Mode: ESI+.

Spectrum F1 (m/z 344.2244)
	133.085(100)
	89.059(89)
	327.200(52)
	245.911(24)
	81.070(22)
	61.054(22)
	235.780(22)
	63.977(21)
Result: No confident formula. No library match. RT 1.9 min. Collision energy 35.

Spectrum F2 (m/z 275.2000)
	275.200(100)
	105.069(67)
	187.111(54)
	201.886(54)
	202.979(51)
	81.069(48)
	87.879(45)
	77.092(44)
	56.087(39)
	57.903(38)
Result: Best ion formula, uncertain: C18H27O2+. Much of the strong signal is not assigned to this ion. RT 1.9 min. Collision energy 35.

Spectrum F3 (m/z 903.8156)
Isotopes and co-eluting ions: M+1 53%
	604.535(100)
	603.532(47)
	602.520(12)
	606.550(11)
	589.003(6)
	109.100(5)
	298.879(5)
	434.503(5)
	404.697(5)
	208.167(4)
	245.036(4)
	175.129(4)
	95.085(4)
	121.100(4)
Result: Composition C57H108NO6+; not identified further. The selected precursor is its M+1 isotope peak. RT 1.8 min. Collision energy 35.

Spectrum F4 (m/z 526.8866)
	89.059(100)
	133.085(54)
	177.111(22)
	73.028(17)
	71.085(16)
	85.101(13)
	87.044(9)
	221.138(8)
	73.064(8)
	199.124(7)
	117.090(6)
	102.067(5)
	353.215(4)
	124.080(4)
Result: No confident formula. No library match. The spectrum may be mixed. RT 1.9 min. Collision energy 35.

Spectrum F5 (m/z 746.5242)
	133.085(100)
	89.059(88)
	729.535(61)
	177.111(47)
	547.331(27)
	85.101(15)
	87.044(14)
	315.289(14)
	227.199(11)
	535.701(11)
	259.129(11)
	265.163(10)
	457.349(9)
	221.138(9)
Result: Tentatively CCCCCCCCCCCC(=O)OCCOCCOCCOCCOCCOCCOCCOCCOCCOCCOCCOCCO or a related isomer (C36H72O14, [M+NH4]+). A better scan would help confirm this. RT 1.9 min. Collision energy 35.
Structure candidates for C36H72O14 [M+NH4]+, most likely first: CCCCCCCCCCCC(=O)OCCOCCOCCOCCOCCOCCOCCOCCOCCOCCOCCOCCO 0.56 | something else 0.44
Peak formulas, by exact mass: 547.331 C24H51O13+ | 315.289 C19H39O3+ | 265.163 C12H25O6+ | 227.199 C14H27O2+ | 221.138 C10H21O5+ | 177.111 C8H17O4+ | 133.085 C6H13O3+ | 89.059 C4H9O2+ | 87.044 C4H7O2+ | 85.101 C6H13+

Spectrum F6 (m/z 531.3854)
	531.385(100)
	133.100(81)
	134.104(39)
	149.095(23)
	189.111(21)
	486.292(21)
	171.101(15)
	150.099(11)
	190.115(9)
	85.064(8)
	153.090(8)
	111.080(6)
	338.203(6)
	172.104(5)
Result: No confident formula. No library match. RT 1.8 min. Collision energy 35.

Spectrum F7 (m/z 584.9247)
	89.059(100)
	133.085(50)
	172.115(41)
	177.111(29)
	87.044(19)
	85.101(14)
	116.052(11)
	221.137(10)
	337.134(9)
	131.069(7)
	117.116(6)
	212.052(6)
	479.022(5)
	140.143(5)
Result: Likely multiply charged ion. This ion alone may not settle the call. The spectrum may be mixed. RT 1.9 min. Collision energy 35.

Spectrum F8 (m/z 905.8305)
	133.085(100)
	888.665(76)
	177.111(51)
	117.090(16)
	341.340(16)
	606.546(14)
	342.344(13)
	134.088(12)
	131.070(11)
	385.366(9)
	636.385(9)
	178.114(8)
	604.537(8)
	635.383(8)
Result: Best ion formula, uncertain: C57H110NO6+. The spectrum may be mixed. RT 1.9 min. Collision energy 35.

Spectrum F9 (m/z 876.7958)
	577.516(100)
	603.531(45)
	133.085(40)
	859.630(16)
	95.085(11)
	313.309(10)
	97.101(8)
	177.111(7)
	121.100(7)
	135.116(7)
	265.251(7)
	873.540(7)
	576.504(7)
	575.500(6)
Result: C55H106NO6+; most likely C55H102O6 as [M+NH4]+. No structure assigned. Class: Glycerolipids. The spectrum may be mixed. RT 1.8 min. Collision energy 35.
Peak formulas, by exact mass: 603.531 C39H71O4+ | 577.516 C37H69O4+ | 575.500 C37H67O4+ | 313.309 C20H41O2+ | 265.251 C18H33O+ | 135.116 C10H15+ | 121.100 C9H13+ | 97.101 C7H13+ | 95.085 C7H11+

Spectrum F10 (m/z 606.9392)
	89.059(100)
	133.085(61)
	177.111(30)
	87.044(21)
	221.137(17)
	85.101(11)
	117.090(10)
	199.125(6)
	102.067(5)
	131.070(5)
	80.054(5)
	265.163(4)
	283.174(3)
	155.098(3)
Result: No confident formula. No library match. RT 1.9 min. Collision energy 35.

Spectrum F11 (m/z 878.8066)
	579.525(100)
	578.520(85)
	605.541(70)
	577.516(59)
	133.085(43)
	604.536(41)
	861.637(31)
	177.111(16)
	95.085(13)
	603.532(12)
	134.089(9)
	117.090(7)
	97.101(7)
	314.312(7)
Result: Best ion formula, uncertain: C55H106NO6+. The selected precursor is its M+2 isotope peak. The spectrum may be mixed. RT 1.8 min. Collision energy 35.

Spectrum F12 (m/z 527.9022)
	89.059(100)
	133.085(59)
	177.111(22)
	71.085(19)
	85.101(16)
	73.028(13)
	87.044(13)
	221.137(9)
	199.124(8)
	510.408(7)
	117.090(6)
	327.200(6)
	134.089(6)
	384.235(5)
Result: No confident formula. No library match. The spectrum may be mixed. RT 1.8 min. Collision energy 35.

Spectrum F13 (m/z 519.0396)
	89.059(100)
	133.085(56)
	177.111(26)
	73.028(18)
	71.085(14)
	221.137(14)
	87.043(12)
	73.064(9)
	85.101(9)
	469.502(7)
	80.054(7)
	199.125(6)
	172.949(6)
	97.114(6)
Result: Tentative formulas, best first: C25H21BrNaO6+ (score 0.10, explains 78%). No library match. The spectrum may be mixed. RT 1.9 min. Collision energy 35.

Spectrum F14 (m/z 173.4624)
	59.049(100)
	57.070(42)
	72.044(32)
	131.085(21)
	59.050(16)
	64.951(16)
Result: No confident formula. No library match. The spectrum may be mixed. RT 1.8 min. Collision energy 35.

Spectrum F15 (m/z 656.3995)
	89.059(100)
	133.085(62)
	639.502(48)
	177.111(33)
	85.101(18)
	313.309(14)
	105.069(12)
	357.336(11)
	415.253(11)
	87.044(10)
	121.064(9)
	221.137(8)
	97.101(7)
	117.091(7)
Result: C34H58NO11+; most likely C34H54O11 as [M+NH4]+. No structure assigned. A better scan would help confirm this. The spectrum may be mixed. RT 1.9 min. Collision energy 35.
Peak formulas, by exact mass: 415.253 C18H39O10+ | 357.336 C22H45O3+ | 313.309 C20H41O2+ | 221.137 C10H21O5+ | 177.111 C8H17O4+ | 133.085 C6H13O3+ | 121.064 C8H9O+ | 117.091 C6H13O2+ | 105.069 C8H9+ | 97.101 C7H13+ | 89.059 C4H9O2+ | 87.044 C4H7O2+ | 85.101 C6H13+

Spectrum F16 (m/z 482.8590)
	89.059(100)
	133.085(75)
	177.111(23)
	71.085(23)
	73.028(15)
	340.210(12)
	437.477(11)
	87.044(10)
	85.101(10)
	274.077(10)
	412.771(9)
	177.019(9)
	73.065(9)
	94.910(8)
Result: No confident formula. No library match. The spectrum may be mixed. RT 1.9 min. Collision energy 35.

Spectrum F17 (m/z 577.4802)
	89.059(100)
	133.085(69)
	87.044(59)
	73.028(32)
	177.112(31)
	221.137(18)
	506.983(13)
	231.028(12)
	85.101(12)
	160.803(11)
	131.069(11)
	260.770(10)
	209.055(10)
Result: Best ion formula, uncertain: C36H65O5+. A better scan would help confirm this. RT 1.8 min. Collision energy 35.
Peak formulas, by exact mass: 131.069 C6H11O3+ | 87.044 C4H7O2+ | 85.101 C6H13+ | 73.028 C3H5O2+

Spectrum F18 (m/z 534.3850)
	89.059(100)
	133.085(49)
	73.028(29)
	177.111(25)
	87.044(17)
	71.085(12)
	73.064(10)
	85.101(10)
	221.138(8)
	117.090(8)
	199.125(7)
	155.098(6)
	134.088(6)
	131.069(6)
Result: No confident formula. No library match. The spectrum may be mixed. RT 1.9 min. Collision energy 35.

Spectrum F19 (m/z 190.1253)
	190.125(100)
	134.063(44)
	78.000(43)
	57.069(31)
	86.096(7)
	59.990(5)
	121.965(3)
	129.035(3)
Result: C9H20NOS+; most likely C9H19NOS as [M+H]+. No structure assigned. RT 1.9 min. Collision energy 35.
Peak formulas, by exact mass: 190.125 precursor | 134.063 C5H12NOS+ (loss of C4H8) | 86.096 C5H12N+ | 78.000 CH4NOS+ | 59.990 CH2NS+ | 57.069 C4H9+

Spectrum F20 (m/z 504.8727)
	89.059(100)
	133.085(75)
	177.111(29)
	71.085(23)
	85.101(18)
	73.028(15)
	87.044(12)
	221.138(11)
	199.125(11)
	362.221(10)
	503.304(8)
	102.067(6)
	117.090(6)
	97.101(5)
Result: No confident formula. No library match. The spectrum may be mixed. RT 1.9 min. Collision energy 35.

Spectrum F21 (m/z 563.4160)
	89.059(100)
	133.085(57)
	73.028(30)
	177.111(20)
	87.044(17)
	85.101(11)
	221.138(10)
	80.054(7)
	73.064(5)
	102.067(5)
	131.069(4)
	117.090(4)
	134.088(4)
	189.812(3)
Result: Tentative formulas, best first: C29H60N2O6P+ (score 0.10, explains 83%). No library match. RT 1.9 min. Collision energy 35.

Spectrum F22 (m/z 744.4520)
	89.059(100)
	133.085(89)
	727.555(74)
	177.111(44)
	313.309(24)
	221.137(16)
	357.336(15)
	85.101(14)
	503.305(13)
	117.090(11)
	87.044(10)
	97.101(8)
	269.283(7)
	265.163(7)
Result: C38H66NO13+; most likely C38H62O13 as [M+NH4]+. No structure assigned. A better scan would help confirm this. The spectrum may be mixed. RT 1.9 min. Collision energy 35.
Structure candidates for C38H62O13 [M+NH4]+, most likely first: CC(c1ccccc1)c1ccc(OCCOCCOCCOCCOCCOCCOCCOCCOCCOCCOCCOCCO)cc1 (in silico) 0.09 | OCCOCCOCCOCCOCCOCCOCCOCCOCCOCCOCCOCCOc1ccc(CCc2ccccc2)cc1 (in silico) 0.03 | something else 0.88
Peak formulas, by exact mass: 503.305 C22H47O12+ | 357.336 C22H45O3+ | 313.309 C20H41O2+ | 269.283 C18H37O+ | 265.163 C12H25O6+ | 221.137 C10H21O5+ | 177.111 C8H17O4+ | 133.085 C6H13O3+ | 117.090 C6H13O2+ | 97.101 C7H13+ | 89.059 C4H9O2+ | 87.044 C4H7O2+ | 85.101 C6H13+

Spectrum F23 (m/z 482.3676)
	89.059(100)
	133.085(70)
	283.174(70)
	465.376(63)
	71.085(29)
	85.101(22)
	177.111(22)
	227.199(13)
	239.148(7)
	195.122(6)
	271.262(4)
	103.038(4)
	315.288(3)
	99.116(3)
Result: No confident formula. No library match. The spectrum may be mixed. RT 1.8 min. Collision energy 35.

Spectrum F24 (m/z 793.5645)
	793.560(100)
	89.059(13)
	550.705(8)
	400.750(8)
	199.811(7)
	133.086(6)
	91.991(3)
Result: Best ion formula, uncertain: C40H82NaO13+. This ion alone may not settle the call. RT 1.9 min. Collision energy 35.

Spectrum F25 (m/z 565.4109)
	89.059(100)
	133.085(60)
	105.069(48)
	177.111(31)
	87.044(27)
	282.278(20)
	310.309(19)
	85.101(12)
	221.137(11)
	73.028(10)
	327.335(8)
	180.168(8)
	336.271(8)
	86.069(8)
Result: Likely multiply charged ion. This ion alone may not settle the call. The spectrum may be mixed. RT 1.9 min. Collision energy 35.

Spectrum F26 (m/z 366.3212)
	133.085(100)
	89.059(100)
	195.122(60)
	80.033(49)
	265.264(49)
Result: Best ion formula, uncertain: C19H44NO5+. A better scan would help confirm this. RT 1.8 min. Collision energy 35.
Peak formulas, by exact mass: 195.122 C8H19O5+

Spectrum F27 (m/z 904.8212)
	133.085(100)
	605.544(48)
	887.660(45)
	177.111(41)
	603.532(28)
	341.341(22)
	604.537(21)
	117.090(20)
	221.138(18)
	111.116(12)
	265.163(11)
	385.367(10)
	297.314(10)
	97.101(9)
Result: Best ion formula, uncertain: C57H108NO6+. The spectrum may be mixed. RT 1.9 min. Collision energy 35.

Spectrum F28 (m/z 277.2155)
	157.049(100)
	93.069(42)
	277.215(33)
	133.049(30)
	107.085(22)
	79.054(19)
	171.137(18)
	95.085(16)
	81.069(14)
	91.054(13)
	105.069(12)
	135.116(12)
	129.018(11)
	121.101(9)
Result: Composition C18H29O2+; not identified further. May be an in-source fragment. RT 1.8 min. Collision energy 35.
Peak formulas, by exact mass: 277.215 precursor | 171.137 C10H19O2+ | 135.116 C10H15+ | 121.101 C9H13+ | 107.085 C8H11+ | 105.069 C8H9+ | 95.085 C7H11+ | 93.069 C7H9+ | 91.054 C7H7+ | 81.069 C6H9+ | 79.054 C6H7+

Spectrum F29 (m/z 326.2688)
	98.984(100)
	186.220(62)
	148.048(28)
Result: Composition C19H36NO3+; not identified further. A better scan would help confirm this. RT 1.8 min. Collision energy 35.

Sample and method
Source: Homo sapiens
MS platform: Obitrap ID-X Tribrid
Material: tibial bone
Decomposition stage: Fresh
Clinical group: deceased body donor
Time: 2-10 days (fresh, pre-placement)
Method: HILIC, positive ESI, metabolomics
Project: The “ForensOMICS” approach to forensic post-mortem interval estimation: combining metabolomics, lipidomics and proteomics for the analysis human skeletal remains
